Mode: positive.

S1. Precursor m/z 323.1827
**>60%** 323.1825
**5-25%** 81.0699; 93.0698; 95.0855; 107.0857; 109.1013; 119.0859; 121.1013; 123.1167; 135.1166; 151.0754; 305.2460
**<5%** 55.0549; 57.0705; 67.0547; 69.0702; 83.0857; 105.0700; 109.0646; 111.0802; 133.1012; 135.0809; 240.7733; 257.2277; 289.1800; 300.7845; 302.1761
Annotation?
Ion C16H28NaO5+, likely [M+Na]+ of C16H28O5; structure open. Another ion of the same compound would help confirm this. It comes off at 4.0 min.

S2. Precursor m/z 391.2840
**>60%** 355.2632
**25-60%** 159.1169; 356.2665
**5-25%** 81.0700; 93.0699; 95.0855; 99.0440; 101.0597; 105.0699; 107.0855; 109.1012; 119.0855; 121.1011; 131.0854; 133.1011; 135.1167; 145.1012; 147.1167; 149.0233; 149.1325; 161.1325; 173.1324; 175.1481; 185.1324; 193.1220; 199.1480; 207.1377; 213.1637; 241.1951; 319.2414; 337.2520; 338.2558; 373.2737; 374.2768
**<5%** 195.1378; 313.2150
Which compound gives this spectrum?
Peaks explained: 373.2737 C24H37O3+, 355.2632 C24H35O2+, 337.2520 C24H33O+, 159.1169 C12H15+. Likely cholic acid, CC(CCC(=O)O)C1CCC2C3C(O)CC4CC(O)CCC4(C)C3CC(O)C12C or a close isomer (C24H40O5, [M+H-H2O]+). It comes off at 3.9 min.
Chance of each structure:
  cholic acid, CC(CCC(=O)O)C1CCC2C3C(O)CC4CC(O)CCC4(C)C3CC(O)C12C as [M+H-H2O]+ (35%)
  CC(CCC(=O)O)C1CCC2C3CCC4CC(O)CCC4(C)C34OC4CC12C as [M+H]+ (4%)
  3beta-Hydroxy-11-oxo-5beta-cholan-24-oic Acid, CC(CCC(=O)O)C1CCC2C3CCC4CC(O)CCC4(C)C3C(=O)CC12C as [M+H]+ (4%)
  CC(CCC(=O)O)C1CCC2C3C(O)CC4CC(O)CCC4(C)C3C(O)CC12C as [M+H-H2O]+ (4%)
  3alpha,12alpha,15alpha-Trihydroxy-5beta-cholan-24-oic Acid, CC(CCC(=O)O)C1CC(O)C2C3CCC4CC(O)CCC4(C)C3CC(O)C12C as [M+H-H2O]+ (4%)
  other (49%)

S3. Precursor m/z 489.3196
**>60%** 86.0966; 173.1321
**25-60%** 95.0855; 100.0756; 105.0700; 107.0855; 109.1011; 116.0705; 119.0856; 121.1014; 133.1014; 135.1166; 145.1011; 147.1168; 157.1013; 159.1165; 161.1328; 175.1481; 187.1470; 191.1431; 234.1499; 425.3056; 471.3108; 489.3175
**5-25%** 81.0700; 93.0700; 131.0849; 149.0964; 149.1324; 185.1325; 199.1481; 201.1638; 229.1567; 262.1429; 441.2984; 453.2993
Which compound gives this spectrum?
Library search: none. No formula scored well. Neutral losses: H2O to 471.3108, 2 H2O to 453.2993. Low-mass fragments fit 173.1321 C13H17+, 161.1328 C12H17+, 159.1165 C12H15+, 133.1014 C10H13+, 121.1014 C9H13+, 119.0856 C9H11+, 95.0855 C7H11+, 86.0966 C5H12N+. Often a marker: 86.0966 (leucine or isoleucine immonium); isomers are possible. It comes off at 3.9 min.

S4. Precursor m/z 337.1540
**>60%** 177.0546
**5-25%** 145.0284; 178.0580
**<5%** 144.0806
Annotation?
Fragments: 177.0546 C10H9O3+, 145.0284 C9H5O2+. Likely COc1cc(C=CC(=O)NCCc2c[nH]c3ccccc23)ccc1O (C20H20N2O3, [M+H]+). It comes off at 3.9 min.
Chance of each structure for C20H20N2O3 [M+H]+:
  COc1cc(C=CC(=O)NCCc2c[nH]c3ccccc23)ccc1O (76%)
  other (24%)

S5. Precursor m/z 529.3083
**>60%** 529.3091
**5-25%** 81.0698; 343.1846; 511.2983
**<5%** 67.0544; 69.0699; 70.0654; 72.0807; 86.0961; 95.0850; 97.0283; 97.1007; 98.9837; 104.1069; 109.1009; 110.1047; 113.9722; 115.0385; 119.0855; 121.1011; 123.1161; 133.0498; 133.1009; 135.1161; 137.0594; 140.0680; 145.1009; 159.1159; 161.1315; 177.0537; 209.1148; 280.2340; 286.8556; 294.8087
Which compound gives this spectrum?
Peaks explained: 511.2983 C30H43N2O3S+, 343.1846 C20H27N2OS+. Best ion formula, uncertain: C30H45N2O4S+. It comes off at 3.9 min.

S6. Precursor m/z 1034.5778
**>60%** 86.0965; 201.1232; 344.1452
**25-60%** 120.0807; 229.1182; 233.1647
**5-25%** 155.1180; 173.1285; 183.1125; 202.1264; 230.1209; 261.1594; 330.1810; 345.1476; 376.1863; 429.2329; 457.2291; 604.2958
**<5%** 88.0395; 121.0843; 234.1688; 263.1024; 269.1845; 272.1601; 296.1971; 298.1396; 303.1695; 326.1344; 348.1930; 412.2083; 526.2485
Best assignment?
Fragments: 201.1232 C9H17N2O3+, 86.0965 C5H12N+. Best ion formula, uncertain: C49H80N9O15+. It comes off at 3.8 min.

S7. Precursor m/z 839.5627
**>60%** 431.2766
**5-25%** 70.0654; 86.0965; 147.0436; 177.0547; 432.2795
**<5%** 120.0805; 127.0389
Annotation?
Composition C48H80NaO10+; not identified further. This scan alone may not settle the call. It comes off at 3.9 min.

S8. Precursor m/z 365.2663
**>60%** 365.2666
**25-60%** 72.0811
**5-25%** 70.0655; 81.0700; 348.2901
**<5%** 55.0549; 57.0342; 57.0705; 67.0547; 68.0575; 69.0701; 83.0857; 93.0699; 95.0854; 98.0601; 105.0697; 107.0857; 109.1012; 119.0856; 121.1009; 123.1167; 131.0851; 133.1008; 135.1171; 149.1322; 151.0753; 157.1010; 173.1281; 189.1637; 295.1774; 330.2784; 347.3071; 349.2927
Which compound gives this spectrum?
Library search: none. No formula scored well. Low-mass fragments fit 109.1012 C8H13+, 95.0854 C7H11+, 93.0699 C7H9+, 81.0700 C6H9+, 72.0811 C4H10N+, 70.0655 C4H8N+, 69.0701 C5H9+, 67.0547 C5H7+. Often a marker: 70.0655 (proline immonium); isomers are possible. It comes off at 3.9 min.

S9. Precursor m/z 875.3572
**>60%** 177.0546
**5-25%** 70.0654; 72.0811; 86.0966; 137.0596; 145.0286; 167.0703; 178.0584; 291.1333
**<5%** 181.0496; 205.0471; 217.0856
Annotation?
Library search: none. No formula scored well. Low-mass fragments fit 86.0966 C5H12N+, 72.0811 C4H10N+, 70.0654 C4H8N+. It comes off at 3.8 min.

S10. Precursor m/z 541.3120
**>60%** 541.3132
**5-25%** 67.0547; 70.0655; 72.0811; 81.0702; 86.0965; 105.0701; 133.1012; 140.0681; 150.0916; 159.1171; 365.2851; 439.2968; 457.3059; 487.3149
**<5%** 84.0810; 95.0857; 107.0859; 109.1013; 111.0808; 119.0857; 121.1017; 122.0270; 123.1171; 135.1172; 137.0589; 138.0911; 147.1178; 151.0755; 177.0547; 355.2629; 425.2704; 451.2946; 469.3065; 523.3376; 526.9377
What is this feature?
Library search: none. Formula candidates: C27H45N2O9+, score 0.44. Low-mass fragments fit 159.1171 C12H15+, 150.0916 C9H12NO+, 105.0701 C8H9+, 86.0965 C5H12N+, 81.0702 C6H9+, 72.0811 C4H10N+, 70.0655 C4H8N+, 67.0547 C5H7+. Often a marker: 86.0965 (leucine or isoleucine immonium), 70.0655 (proline immonium); isomers are possible. It comes off at 3.8 min.

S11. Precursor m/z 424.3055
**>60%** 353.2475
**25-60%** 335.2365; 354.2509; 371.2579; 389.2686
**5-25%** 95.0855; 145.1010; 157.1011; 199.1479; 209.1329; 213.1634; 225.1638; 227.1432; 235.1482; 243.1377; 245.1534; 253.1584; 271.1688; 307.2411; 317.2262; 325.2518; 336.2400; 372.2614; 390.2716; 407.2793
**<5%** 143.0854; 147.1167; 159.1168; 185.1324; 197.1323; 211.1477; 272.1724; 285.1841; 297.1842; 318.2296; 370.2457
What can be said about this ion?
Assigned ions: 389.2686 C24H37O4+, 371.2579 C24H35O3+, 353.2475 C24H33O2+, 335.2365 C24H31O+, 307.2411 C23H31+, 227.1432 C16H19O+. Tentatively 7-Ketodeoxycholic acid, CC(CCC(=O)O)C1CCC2C3C(=O)CC4CC(O)CCC4(C)C3CC(O)C12C (C24H38O5, [M+NH4]+). It comes off at 4.0 min.
Chance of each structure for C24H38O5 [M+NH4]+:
  7-Ketodeoxycholic acid, CC(CCC(=O)O)C1CCC2C3C(=O)CC4CC(O)CCC4(C)C3CC(O)C12C (66%)
  other (34%)

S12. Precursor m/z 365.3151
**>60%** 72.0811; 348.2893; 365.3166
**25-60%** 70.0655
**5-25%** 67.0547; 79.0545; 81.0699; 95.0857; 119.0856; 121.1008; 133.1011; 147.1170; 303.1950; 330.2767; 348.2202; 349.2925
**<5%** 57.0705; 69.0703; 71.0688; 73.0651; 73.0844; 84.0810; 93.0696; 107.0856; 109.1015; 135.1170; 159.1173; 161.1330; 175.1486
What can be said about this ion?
Main product ions: 348.2893 C22H38NO2+, 81.0699 C6H9+, 72.0811 C4H10N+, 70.0655 C4H8N+. Tentatively the lipid FA 18:3;O amide of putrescine (C22H40N2O2, [M+H]+). It comes off at 4.0 min.

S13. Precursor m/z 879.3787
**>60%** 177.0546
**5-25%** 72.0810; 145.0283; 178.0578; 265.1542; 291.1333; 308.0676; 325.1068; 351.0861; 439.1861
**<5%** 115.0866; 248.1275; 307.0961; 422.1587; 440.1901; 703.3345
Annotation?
Ion C48H55N4O12+, likely [M+H]+ of C48H54N4O12; structure open. It comes off at 3.8 min.

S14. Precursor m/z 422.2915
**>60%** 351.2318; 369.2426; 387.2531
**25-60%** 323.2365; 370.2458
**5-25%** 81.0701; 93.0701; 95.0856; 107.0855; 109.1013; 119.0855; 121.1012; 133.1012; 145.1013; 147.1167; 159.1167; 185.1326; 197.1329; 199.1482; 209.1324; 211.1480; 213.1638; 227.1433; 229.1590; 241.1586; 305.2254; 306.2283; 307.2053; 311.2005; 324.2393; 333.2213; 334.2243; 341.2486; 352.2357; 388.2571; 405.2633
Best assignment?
Assigned ions: 369.2426 C24H33O3+, 351.2318 C24H31O2+. Tentatively 3a-7,12-diketo-cholanic-acid, CC(CCC(=O)O)C1CCC2C3C(=O)CC4CC(O)CCC4(C)C3CC(=O)C12C or a related isomer (C24H36O5, [M+NH4]+). It comes off at 3.8 min.
Chance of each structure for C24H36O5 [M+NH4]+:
  3a-7,12-diketo-cholanic-acid, CC(CCC(=O)O)C1CCC2C3C(=O)CC4CC(O)CCC4(C)C3CC(=O)C12C (34%)
  3alpha-Hydroxy-1,7-dioxo-5beta-cholan-24-oic Acid, CC(CCC(=O)O)C1CCC2C3C(=O)CC4CC(O)CC(=O)C4(C)C3CCC12C (5%)
  CC(CCC(=O)O)C1CCC2C3CC(=O)C4CC(=O)CCC4(C)C3CC(O)C12C (3%)
  other (58%)

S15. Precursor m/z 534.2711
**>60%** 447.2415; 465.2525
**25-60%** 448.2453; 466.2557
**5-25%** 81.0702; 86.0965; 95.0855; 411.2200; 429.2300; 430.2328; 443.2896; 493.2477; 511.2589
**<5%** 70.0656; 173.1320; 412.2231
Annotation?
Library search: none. No formula scored well. Low-mass fragments fit 95.0855 C7H11+, 86.0965 C5H12N+, 81.0702 C6H9+. It comes off at 3.9 min.

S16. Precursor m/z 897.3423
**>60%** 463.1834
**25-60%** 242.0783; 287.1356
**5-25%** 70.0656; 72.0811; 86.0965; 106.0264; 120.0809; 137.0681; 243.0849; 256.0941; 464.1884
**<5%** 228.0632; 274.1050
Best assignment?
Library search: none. No formula scored well. Low-mass fragments fit 120.0809 C8H10N+, 86.0965 C5H12N+, 72.0811 C4H10N+, 70.0656 C4H8N+. Often a marker: 86.0965 (leucine or isoleucine immonium); isomers are possible. It comes off at 3.8 min.

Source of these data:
Species: Mus musculus
Instrument: Q Exactive
Study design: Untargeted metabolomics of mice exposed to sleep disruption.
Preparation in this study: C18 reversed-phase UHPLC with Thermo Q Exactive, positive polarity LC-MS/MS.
Treatment: sleep disruption (group not specified)
Strain: C57BL/6N
Method: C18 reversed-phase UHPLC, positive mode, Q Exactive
Title: ONR MouseStudy
